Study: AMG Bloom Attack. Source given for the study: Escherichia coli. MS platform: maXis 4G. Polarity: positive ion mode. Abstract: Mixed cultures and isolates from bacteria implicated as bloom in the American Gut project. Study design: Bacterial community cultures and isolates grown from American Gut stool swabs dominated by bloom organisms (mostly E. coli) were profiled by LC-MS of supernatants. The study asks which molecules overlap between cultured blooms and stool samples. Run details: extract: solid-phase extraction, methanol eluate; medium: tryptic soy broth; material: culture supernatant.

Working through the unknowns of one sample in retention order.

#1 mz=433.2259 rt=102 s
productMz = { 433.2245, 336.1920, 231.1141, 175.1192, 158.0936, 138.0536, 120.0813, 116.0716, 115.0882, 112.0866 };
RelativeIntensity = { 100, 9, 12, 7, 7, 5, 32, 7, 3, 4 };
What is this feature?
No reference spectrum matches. Tentative formulas, best first: C22H33N4O3S+ (93% of fragment height); C25H29N4O3+ (89% of fragment height); C18H33N4O8+ (89% of fragment height). Low-mass fragments fit 120.0813 C8H10N+, 116.0716 C5H10NO2+, 115.0882 C5H11N2O+. Commonly read as 120.0813 (phenylalanine immonium), though other structures fit.

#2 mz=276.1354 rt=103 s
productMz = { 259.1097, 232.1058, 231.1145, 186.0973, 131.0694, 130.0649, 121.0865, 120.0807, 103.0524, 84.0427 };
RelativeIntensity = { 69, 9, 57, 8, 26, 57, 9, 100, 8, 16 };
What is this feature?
Likely Cyclo(S-Phe-S-Gln), NC(=O)CCC1NC(=O)C(Cc2ccccc2)NC1=O or a close isomer (C14H17N3O3, [M+H]+). Likely class: Carboxylic acids and derivatives.
Assigned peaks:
  120.0807 = C8H10N+ (loss of C6H8N2O3)
  130.0649 = C9H8N+ (loss of C5H10N2O3)
  231.1145 = C13H15N2O2+ (loss of CH3NO)
  232.1058 = C12H14N3O2+ (loss of C2H4O)
  259.1097 = C14H15N2O3+ (loss of NH3)
Ranked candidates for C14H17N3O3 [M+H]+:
  Cyclo(S-Phe-S-Gln), NC(=O)CCC1NC(=O)C(Cc2ccccc2)NC1=O 0.72
  none of these 0.28

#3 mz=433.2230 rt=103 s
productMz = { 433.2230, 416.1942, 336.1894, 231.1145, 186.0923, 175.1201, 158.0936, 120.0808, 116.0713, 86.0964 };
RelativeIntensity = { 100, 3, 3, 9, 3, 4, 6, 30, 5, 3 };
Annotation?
Best ion formula, uncertain: C20H29N6O5+. A better scan would help confirm this.
Assigned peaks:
  86.0964 = C5H12N+
  116.0713 = C5H10NO2+
  120.0808 = C8H10N+
  158.0936 = C6H12N3O2+
  175.1201 = C6H15N4O2+
  186.0923 = C12H12NO+
  336.1894 = C17H26N3O4+ (loss of C3H3N3O)
  416.1942 = C20H26N5O5+ (loss of NH3)
  433.2230 = precursor
Ranked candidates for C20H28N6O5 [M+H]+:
  PyroGlu-Phe-Arg, NC(N)=NCCCC(NC(=O)C(Cc1ccccc1)NC(=O)C1CCC(=O)N1)C(=O)O 0.24
  none of these 0.76

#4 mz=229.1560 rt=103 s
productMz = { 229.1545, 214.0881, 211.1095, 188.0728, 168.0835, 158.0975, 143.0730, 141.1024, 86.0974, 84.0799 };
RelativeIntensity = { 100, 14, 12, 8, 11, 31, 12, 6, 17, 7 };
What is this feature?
Best ion formula, uncertain: C11H21N2O3+. A better scan would help confirm this.

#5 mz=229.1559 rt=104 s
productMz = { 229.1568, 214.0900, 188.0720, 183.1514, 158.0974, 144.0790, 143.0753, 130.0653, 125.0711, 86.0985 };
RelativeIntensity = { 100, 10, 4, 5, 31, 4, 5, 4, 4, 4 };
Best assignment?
Best ion formula, uncertain: C11H21N2O3+. A better scan would help confirm this.
Assigned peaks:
  125.0711 = C6H9N2O+ (loss of C5H12O2)
  130.0653 = C9H8N+ (loss of C2H13NO3)
  158.0974 = C11H12N+ (loss of H9NO3)
  229.1568 = precursor

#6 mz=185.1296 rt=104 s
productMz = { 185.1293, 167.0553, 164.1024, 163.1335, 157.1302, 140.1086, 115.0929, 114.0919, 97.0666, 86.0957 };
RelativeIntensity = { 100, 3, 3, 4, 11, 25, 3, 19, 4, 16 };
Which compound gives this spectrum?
C9H17N2O2+; most likely C9H16N2O2 as [M+H]+. No structure assigned.
Assigned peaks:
  86.0957 = C5H12N+ (loss of C4H5NO2)
  114.0919 = C6H12NO+ (loss of C3H5NO)
  140.1086 = C8H14NO+ (loss of CH3NO)
  185.1293 = precursor
Ranked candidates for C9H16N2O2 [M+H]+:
  3-methyl-6-(2-methylpropyl)piperazine-2,5-dione, CC(C)CC1NC(=O)C(C)NC1=O 0.14
  3-(oxan-4-yl)piperazin-2-one, O=C1NCCNC1C1CCOCC1 0.05
  3-[(2S)-Butan-2-yl]-6-methylpiperazine-2,5-dione, CCC(C)C1NC(=O)C(C)NC1=O 0.03
  none of these 0.78

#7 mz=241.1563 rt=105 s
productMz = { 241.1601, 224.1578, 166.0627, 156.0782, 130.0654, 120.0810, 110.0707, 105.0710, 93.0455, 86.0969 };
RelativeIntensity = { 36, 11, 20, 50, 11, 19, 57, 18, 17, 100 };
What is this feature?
Composition C12H21N2O3+; not identified further. A better scan would help confirm this.
Assigned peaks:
  86.0969 = C5H12N+ (loss of C7H9NO3)
  93.0455 = C5H5N2+ (loss of C7H16O3)
  105.0710 = C8H9+ (loss of C4H12N2O3)
  120.0810 = C8H10N+ (loss of C4H11NO3)
  130.0654 = C9H8N+ (loss of C3H13NO3)

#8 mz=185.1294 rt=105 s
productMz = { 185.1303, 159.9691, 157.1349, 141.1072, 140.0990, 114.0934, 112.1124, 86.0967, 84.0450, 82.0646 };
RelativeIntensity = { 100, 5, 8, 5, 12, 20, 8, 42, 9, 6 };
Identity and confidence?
C9H17N2O2+; most likely C9H16N2O2 as [M+H]+. No structure assigned.
Assigned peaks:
  82.0646 = C5H8N+ (loss of C4H9NO2)
  84.0450 = C4H6NO+ (loss of C5H11NO)
  86.0967 = C5H12N+ (loss of C4H5NO2)
  112.1124 = C7H14N+ (loss of C2H3NO2)
  157.1349 = C8H17N2O+ (loss of CO)
  185.1303 = precursor
Ranked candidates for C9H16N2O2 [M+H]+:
  3-methyl-6-(2-methylpropyl)piperazine-2,5-dione, CC(C)CC1NC(=O)C(C)NC1=O 0.14
  3-[(2S)-Butan-2-yl]-6-methylpiperazine-2,5-dione, CCC(C)C1NC(=O)C(C)NC1=O 0.05
  none of these 0.81

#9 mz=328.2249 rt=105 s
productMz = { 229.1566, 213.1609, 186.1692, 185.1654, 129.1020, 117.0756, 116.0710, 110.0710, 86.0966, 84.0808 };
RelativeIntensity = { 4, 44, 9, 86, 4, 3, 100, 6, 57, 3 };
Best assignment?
Tentatively Ile-Val-Pro, CCC(C)C(N)C(=O)NC(C(=O)N1CCCC1C(=O)O)C(C)C or a related isomer (C16H29N3O4, [M+H]+). Likely class: Carboxylic acids and derivatives.
Assigned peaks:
  86.0966 = C5H12N+
  110.0710 = C5H8N3+
  116.0710 = C5H10NO2+
  129.1020 = C6H13N2O+ (loss of C10H17NO3)
  185.1654 = C10H21N2O+ (loss of C6H9NO3)
  213.1609 = C11H21N2O2+ (loss of C5H9NO2)
  229.1566 = C11H21N2O3+ (loss of C5H9NO)
Ranked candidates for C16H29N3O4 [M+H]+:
  Val-Leu-Pro, CC(C)CC(NC(=O)C(N)C(C)C)C(=O)N1CCCC1C(=O)O 0.29
  Val-Ile-Pro, CCC(C)C(NC(=O)C(N)C(C)C)C(=O)N1CCCC1C(=O)O 0.14
  Ile-Val-Pro, CCC(C)C(N)C(=O)NC(C(=O)N1CCCC1C(=O)O)C(C)C 0.06
  Leu-Val-Pro, CC(C)CC(N)C(=O)NC(C(=O)N1CCCC1C(=O)O)C(C)C 0.05
  none of these 0.46

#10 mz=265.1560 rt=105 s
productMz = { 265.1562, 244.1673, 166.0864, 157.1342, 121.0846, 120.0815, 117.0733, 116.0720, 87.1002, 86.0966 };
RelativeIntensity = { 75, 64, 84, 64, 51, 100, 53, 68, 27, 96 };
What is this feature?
Best ion formula, uncertain: C14H21N2O3+. Likely class: Carboxylic acids and derivatives.
Assigned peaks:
  86.0966 = C5H12N+ (loss of C9H9NO3)
  116.0720 = C5H10NO2+ (loss of C9H11NO)
  120.0815 = C8H10N+ (loss of C6H11NO3)
  121.0846 = C5H13O3+ (loss of C9H8N2)
  157.1342 = C8H17N2O+ (loss of C6H4O2)
  166.0864 = C9H12NO2+ (loss of C5H9NO)
  265.1562 = precursor
Ranked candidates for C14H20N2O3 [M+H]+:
  Phenamide, CC(C)(N)CC(=O)NC(Cc1ccccc1)C(=O)O 0.04
  Valylphenylalanine, CC(C)C(N)C(=O)NC(Cc1ccccc1)C(=O)O 0.03
  2-(5-aminopentanoylamino)-3-phenylpropanoic acid, NCCCCC(=O)NC(Cc1ccccc1)C(=O)O 0.03
  none of these 0.90

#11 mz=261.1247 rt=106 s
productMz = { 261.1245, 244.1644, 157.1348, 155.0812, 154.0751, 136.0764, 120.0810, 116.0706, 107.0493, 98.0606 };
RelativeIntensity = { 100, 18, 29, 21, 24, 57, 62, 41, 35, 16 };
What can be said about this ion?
Likely cyclo(tyrosyl-prolyl), O=C1NC(Cc2ccc(O)cc2)C(=O)N2CCCC12 or a close isomer (C14H16N2O3, [M+H]+).
Assigned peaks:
  98.0606 = C5H8NO+ (loss of C9H9NO2)
  107.0493 = C7H7O+ (loss of C7H10N2O2)
  116.0706 = C5H10NO2+ (loss of C9H7NO)
  120.0810 = C8H10N+ (loss of C6H7NO3)
  136.0764 = C8H10NO+ (loss of C6H7NO2)
  155.0812 = C7H11N2O2+ (loss of C7H6O)
  261.1245 = precursor
Ranked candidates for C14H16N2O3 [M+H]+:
  cyclo(tyrosyl-prolyl), O=C1NC(Cc2ccc(O)cc2)C(=O)N2CCCC12 0.85
  O=C1NC2CCCN(C2=O)C1Cc1ccc(O)cc1 0.07
  none of these 0.08

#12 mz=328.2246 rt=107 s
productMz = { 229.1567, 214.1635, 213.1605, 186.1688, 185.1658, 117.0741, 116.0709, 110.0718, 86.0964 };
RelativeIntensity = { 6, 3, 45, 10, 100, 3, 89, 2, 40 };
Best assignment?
Tentatively Ile-Val-Pro, CCC(C)C(N)C(=O)NC(C(=O)N1CCCC1C(=O)O)C(C)C or a related isomer (C16H29N3O4, [M+H]+). Likely class: Carboxylic acids and derivatives.
Assigned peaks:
  86.0964 = C5H12N+
  116.0709 = C5H10NO2+
  185.1658 = C10H21N2O+ (loss of C6H9NO3)
  213.1605 = C11H21N2O2+ (loss of C5H9NO2)
  229.1567 = C11H21N2O3+ (loss of C5H9NO)
Ranked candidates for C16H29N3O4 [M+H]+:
  Val-Leu-Pro, CC(C)CC(NC(=O)C(N)C(C)C)C(=O)N1CCCC1C(=O)O 0.29
  Val-Ile-Pro, CCC(C)C(NC(=O)C(N)C(C)C)C(=O)N1CCCC1C(=O)O 0.14
  Ile-Val-Pro, CCC(C)C(N)C(=O)NC(C(=O)N1CCCC1C(=O)O)C(C)C 0.06
  Leu-Val-Pro, CC(C)CC(N)C(=O)NC(C(=O)N1CCCC1C(=O)O)C(C)C 0.05
  none of these 0.46

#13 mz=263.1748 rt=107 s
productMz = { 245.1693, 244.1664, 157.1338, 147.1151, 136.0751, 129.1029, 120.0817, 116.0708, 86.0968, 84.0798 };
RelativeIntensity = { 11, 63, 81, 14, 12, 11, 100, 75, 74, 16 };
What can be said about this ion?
Best ion formula, uncertain: C15H23N2O2+. A better scan would help confirm this.
Assigned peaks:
  84.0798 = C5H10N+ (loss of C10H13NO2)
  86.0968 = C5H12N+ (loss of C10H11NO2)
  116.0708 = C5H10NO2+ (loss of C10H13N)
  120.0817 = C8H10N+ (loss of C7H13NO2)
  129.1029 = C6H13N2O+ (loss of C9H10O)
  136.0751 = C8H10NO+ (loss of C7H13NO)
  157.1338 = C8H17N2O+ (loss of C7H6O)

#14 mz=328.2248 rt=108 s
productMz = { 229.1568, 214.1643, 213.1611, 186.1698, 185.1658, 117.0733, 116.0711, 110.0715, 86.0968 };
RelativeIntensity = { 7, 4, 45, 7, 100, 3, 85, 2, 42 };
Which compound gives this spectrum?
Tentatively Leu-Val-Pro, CC(C)CC(N)C(=O)NC(C(=O)N1CCCC1C(=O)O)C(C)C or a related isomer (C16H29N3O4, [M+H]+).
Assigned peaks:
  86.0968 = C5H12N+
  116.0711 = C5H10NO2+
  185.1658 = C10H21N2O+ (loss of C6H9NO3)
  213.1611 = C11H21N2O2+ (loss of C5H9NO2)
Ranked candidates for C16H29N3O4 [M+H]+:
  Ile-Val-Pro, CCC(C)C(N)C(=O)NC(C(=O)N1CCCC1C(=O)O)C(C)C 0.10
  Val-Ile-Pro, CCC(C)C(NC(=O)C(N)C(C)C)C(=O)N1CCCC1C(=O)O 0.08
  Leu-Val-Pro, CC(C)CC(N)C(=O)NC(C(=O)N1CCCC1C(=O)O)C(C)C 0.06
  Val-Leu-Pro, CC(C)CC(NC(=O)C(N)C(C)C)C(=O)N1CCCC1C(=O)O 0.04
  none of these 0.72

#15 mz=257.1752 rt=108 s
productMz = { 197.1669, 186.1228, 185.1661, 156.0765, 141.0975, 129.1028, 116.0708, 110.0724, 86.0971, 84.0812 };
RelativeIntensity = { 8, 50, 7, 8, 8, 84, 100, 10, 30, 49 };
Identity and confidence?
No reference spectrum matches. No formula scored well. Low-mass fragments fit 86.0971 C5H12N+, 84.0812 C5H10N+. Commonly read as 86.0971 (leucine or isoleucine immonium), 84.0812 (lysine or pipecolate immonium), though other structures fit.

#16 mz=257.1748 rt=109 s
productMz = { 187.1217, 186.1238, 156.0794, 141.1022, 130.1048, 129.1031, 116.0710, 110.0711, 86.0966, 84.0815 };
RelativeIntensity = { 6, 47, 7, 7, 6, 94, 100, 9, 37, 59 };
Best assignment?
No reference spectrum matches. No formula scored well. Low-mass fragments fit 86.0966 C5H12N+, 84.0815 C5H10N+. Commonly read as 86.0966 (leucine or isoleucine immonium), 84.0815 (lysine or pipecolate immonium), though other structures fit.

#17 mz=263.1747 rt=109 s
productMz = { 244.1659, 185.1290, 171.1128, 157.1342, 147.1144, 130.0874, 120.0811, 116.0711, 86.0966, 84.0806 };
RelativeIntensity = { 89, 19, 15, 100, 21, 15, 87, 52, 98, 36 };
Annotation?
Best ion formula, uncertain: C15H23N2O2+. A better scan would help confirm this.
Assigned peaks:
  84.0806 = C5H10N+ (loss of C10H13NO2)
  86.0966 = C5H12N+ (loss of C10H11NO2)
  116.0711 = C5H10NO2+ (loss of C10H13N)
  120.0811 = C8H10N+ (loss of C7H13NO2)
  130.0874 = C6H12NO2+ (loss of C9H11N)
  147.1144 = C6H15N2O2+ (loss of C9H8)
  157.1342 = C8H17N2O+ (loss of C7H6O)
  171.1128 = C8H15N2O2+ (loss of C7H8)
  185.1290 = C9H17N2O2+ (loss of C6H6)

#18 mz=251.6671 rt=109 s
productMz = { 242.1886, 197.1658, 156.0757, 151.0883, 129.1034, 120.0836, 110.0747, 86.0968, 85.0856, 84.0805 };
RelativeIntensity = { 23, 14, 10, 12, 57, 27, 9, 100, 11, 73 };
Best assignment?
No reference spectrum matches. No formula scored well.

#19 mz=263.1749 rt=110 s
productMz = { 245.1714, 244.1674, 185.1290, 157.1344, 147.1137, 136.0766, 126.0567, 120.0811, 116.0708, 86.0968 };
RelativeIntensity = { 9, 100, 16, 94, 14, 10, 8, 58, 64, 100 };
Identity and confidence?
Best ion formula, uncertain: C15H23N2O2+. A better scan would help confirm this.
Assigned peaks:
  86.0968 = C5H12N+ (loss of C10H11NO2)
  116.0708 = C5H10NO2+ (loss of C10H13N)
  120.0811 = C8H10N+ (loss of C7H13NO2)
  126.0567 = C6H8NO2+ (loss of C9H15N)
  136.0766 = C8H10NO+ (loss of C7H13NO)
  147.1137 = C6H15N2O2+ (loss of C9H8)
  157.1344 = C8H17N2O+ (loss of C7H6O)
  185.1290 = C9H17N2O2+ (loss of C6H6)

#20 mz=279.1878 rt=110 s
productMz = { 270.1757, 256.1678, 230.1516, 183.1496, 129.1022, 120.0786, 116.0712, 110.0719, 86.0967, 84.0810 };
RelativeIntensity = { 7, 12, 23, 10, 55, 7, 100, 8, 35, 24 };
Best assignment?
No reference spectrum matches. No formula scored well. Low-mass fragments fit 116.0712 C5H10NO2+, 86.0967 C5H12N+, 84.0810 C5H10N+. Commonly read as 86.0967 (leucine or isoleucine immonium), 84.0810 (lysine or pipecolate immonium), though other structures fit.

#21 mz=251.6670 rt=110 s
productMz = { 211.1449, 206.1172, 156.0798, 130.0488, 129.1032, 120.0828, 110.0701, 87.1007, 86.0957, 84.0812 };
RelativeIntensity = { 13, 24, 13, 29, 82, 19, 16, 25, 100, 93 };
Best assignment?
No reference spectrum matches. No formula scored well.

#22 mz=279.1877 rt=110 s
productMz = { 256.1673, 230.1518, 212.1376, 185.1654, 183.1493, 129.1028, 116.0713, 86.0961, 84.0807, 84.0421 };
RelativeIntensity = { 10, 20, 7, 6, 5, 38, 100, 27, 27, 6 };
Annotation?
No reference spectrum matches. No formula scored well. Low-mass fragments fit 116.0713 C5H10NO2+, 86.0961 C5H12N+, 84.0807 C5H10N+. Commonly read as 86.0961 (leucine or isoleucine immonium), 84.0807 (lysine or pipecolate immonium), though other structures fit.

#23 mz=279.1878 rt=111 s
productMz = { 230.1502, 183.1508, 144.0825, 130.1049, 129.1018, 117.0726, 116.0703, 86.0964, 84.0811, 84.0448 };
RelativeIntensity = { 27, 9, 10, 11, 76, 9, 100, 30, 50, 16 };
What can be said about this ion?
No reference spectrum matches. No formula scored well. Low-mass fragments fit 86.0964 C5H12N+, 84.0811 C5H10N+. Commonly read as 86.0964 (leucine or isoleucine immonium), 84.0811 (lysine or pipecolate immonium), though other structures fit.

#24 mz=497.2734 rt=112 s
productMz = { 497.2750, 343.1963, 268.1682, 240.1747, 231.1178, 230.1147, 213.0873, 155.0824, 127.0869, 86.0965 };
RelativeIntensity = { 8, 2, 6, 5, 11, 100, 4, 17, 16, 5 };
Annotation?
Tentatively CCC(C)C(NC(=O)C1CCCN1C(=O)CN)C(=O)N1CCCC1C(=O)NC(CC(N)=O)C(=O)O or a related isomer (C22H36N6O7, [M+H]+).
Assigned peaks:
  86.0965 = C5H12N+
  127.0869 = C6H11N2O+
  155.0824 = C7H11N2O2+
  230.1147 = C9H16N3O4+
  240.1747 = C17H22N+
Ranked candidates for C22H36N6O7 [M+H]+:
  CCC(C)C(NC(=O)C1CCCN1C(=O)CN)C(=O)N1CCCC1C(=O)NC(CC(N)=O)C(=O)O 0.30
  CC(C)CC(NC(=O)C1CCCN1C(=O)CN)C(=O)N1CCCC1C(=O)NC(CC(N)=O)C(=O)O (in silico) 0.10
  none of these 0.60

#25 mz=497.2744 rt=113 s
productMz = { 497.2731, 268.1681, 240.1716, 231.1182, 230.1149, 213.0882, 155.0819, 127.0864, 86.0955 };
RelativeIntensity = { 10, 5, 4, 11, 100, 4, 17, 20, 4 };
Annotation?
Tentatively CCC(C)C(NC(=O)C1CCCN1C(=O)CN)C(=O)N1CCCC1C(=O)NC(CC(N)=O)C(=O)O or a related isomer (C22H36N6O7, [M+H]+). Likely class: Polypeptides.
Assigned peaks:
  127.0864 = C6H11N2O+
  155.0819 = C7H11N2O2+
  230.1149 = C9H16N3O4+
  240.1716 = C12H22N3O2+
  497.2731 = precursor
Ranked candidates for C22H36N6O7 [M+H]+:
  CCC(C)C(NC(=O)C1CCCN1C(=O)CN)C(=O)N1CCCC1C(=O)NC(CC(N)=O)C(=O)O 0.30
  CC(C)CC(NC(=O)C1CCCN1C(=O)CN)C(=O)N1CCCC1C(=O)NC(CC(N)=O)C(=O)O (in silico) 0.10
  none of these 0.60

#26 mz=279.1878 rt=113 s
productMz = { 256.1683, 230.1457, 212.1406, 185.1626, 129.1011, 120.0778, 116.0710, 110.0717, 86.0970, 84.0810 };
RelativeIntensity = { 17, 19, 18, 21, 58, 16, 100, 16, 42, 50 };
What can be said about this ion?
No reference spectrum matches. No formula scored well. Low-mass fragments fit 116.0710 C5H10NO2+, 86.0970 C5H12N+, 84.0810 C5H10N+. Commonly read as 86.0970 (leucine or isoleucine immonium), 84.0810 (lysine or pipecolate immonium), though other structures fit.

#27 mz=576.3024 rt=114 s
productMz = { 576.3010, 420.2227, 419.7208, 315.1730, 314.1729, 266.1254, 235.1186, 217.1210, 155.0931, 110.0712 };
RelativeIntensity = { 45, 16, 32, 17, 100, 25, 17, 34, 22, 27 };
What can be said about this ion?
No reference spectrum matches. No formula scored well.

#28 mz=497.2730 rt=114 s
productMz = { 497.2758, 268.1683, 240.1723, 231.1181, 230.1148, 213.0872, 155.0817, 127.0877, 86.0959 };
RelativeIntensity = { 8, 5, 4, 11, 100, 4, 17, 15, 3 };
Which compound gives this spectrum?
Tentatively CCC(C)C(NC(=O)C1CCCN1C(=O)CN)C(=O)N1CCCC1C(=O)NC(CC(N)=O)C(=O)O or a related isomer (C22H36N6O7, [M+H]+). Likely class: Polypeptides.
Assigned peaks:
  127.0877 = C6H11N2O+
  155.0817 = C7H11N2O2+
  230.1148 = C9H16N3O4+
  497.2758 = precursor
Ranked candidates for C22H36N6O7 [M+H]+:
  CCC(C)C(NC(=O)C1CCCN1C(=O)CN)C(=O)N1CCCC1C(=O)NC(CC(N)=O)C(=O)O 0.30
  CC(C)CC(NC(=O)C1CCCN1C(=O)CN)C(=O)N1CCCC1C(=O)NC(CC(N)=O)C(=O)O (in silico) 0.10
  none of these 0.60

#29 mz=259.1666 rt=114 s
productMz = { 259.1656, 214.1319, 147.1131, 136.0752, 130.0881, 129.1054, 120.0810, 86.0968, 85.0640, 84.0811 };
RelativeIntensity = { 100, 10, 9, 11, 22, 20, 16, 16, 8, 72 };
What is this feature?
C12H23N2O4+; most likely C12H22N2O4 as [M+H]+. No structure assigned. Likely class: Carboxylic acids and derivatives.
Assigned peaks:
  84.0811 = C5H10N+ (loss of C7H13NO4)
  85.0640 = C5H9O+ (loss of C7H14N2O3)
  86.0968 = C5H12N+ (loss of C7H11NO4)
  120.0810 = C8H10N+ (loss of C4H13NO4)
  136.0752 = C8H10NO+ (loss of C4H13NO3)
  147.1131 = C6H15N2O2+ (loss of C6H8O2)
  259.1656 = precursor
Ranked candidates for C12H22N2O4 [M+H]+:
  CC(=O)CCCC(=O)NC(CCCCN)C(=O)O (in silico) 0.12
  none of these 0.88

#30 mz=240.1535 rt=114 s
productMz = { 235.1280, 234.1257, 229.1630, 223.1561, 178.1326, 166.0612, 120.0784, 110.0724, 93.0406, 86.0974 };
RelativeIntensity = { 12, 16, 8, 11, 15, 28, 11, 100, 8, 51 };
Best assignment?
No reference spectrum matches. No formula scored well. Low-mass fragments fit 86.0974 C5H12N+. Commonly read as 86.0974 (leucine or isoleucine immonium), though other structures fit.
